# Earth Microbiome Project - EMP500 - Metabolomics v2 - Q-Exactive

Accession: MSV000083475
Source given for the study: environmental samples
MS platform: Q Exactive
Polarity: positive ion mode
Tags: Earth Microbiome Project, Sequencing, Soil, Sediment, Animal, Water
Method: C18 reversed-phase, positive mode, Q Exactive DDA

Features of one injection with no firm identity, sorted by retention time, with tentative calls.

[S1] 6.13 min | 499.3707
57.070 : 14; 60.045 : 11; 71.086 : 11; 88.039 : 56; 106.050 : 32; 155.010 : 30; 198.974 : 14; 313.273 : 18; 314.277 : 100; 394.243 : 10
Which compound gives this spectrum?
By mass alone: 106.050 C3H8NO3+, 88.039 C3H6NO2+, 71.086 C5H11+, 60.045 C2H6NO+, 57.070 C4H9+. Formula: undetermined. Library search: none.

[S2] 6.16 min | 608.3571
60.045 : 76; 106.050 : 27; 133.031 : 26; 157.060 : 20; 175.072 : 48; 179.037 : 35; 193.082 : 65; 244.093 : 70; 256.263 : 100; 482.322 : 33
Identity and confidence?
By mass alone: 157.060 C6H9N2O3+, 106.050 C3H8NO3+, 60.045 C2H6NO+. Formula: undetermined. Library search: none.

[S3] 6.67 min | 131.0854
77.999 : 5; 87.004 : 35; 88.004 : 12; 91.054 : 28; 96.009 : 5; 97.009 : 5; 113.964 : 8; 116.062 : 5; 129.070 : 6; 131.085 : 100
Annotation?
Ion formula C10H11+; adduct and structure open.

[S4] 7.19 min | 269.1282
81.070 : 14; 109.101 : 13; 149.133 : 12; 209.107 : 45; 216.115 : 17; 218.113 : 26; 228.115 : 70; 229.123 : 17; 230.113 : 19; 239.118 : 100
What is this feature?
Mass differences fit CH2O to 239.118, C2H4O2 to 209.107. Tentative formulas, best first: C16H17N2O2+, score 0.84. The first would be C16H16N2O2 as [M+H]+. Under C16H17N2O2+: assigned ions: 239.118 C15H15N2O+, 209.107 C14H13N2+, 109.101 C8H13+, 81.070 C6H9+. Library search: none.

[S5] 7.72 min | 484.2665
60.045 : 15 (C2H6NO+); 88.039 : 35 (C3H6NO2+); 115.037 : 100; 116.039 : 12; 293.897 : 14; 299.257 : 95 (C18H35O3+)
What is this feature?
Ion formula probably C21H43NO9P+. Likely class: Glycerophospholipids.
